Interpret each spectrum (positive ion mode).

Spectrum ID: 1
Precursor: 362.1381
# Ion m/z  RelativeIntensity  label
97.065  6  C6H9O+
105.035  10
109.064  6  C7H9O+
163.076  13
283.262  6
289.070  6
289.198  8
303.119  7
314.080  57  C20H12NO3+ (C2H8O lost)
315.086  17
319.087  7
330.114  7
331.119  6
332.092  14
333.090  9
347.113  100  C21H17NO4+•
348.120  20
362.142  38
//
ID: Tentative composition C22H20NO4+. Retention time: 311 s.
Possible structures for C22H21NO5 [M+H-H2O]+ (probability): 13% Angoline, COc1ccc2c(c1OC)C(OC)N(C)c1c-2ccc2cc3c(cc12)OCO3; 87% something else

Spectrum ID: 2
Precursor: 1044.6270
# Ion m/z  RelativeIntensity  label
123.040  13
207.103  16  C15H13N+•
362.345  19
408.347  25  C28H44N2+•
596.427  24
597.442  9
614.441  44
615.442  24
636.421  100
637.424  34
638.430  10
882.498  12
1008.608  47
1009.603  29
1026.612  100  C58H84N5O11+ (H2O lost)
1027.618  59  C58H85N5O11+•
1028.620  27
1044.625  72  precursor
//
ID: Tentative composition C58H86N5O12+. Retention time: 328 s.

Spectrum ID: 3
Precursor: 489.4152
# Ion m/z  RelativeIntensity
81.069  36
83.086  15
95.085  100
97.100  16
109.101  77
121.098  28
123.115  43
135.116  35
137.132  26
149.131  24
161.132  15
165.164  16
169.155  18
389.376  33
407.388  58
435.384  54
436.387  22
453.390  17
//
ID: Candidate ion formulas, none certain: C28H57O6+ 0.57. Top candidate: [M+H]+ of C28H56O6. Assuming C28H57O6+: peaks explained: 407.388 C27H51O2+, 389.376 C27H49O+, 161.132 C12H17+, 149.131 C11H17+, 137.132 C10H17+, 135.116 C10H15+, 109.101 C8H13+, 97.100 C7H13+, 95.085 C7H11+, 83.086 C6H11+, 81.069 C6H9+. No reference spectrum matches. Retention time: 319 s.

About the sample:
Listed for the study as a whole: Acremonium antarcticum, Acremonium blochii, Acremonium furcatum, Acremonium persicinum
Mass spectrometer: impact HD
Preparation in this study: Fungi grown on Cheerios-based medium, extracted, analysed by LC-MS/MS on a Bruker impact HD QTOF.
Medium: Cheerios-based medium
Method: LC-MS/MS, Bruker impact HD
Study: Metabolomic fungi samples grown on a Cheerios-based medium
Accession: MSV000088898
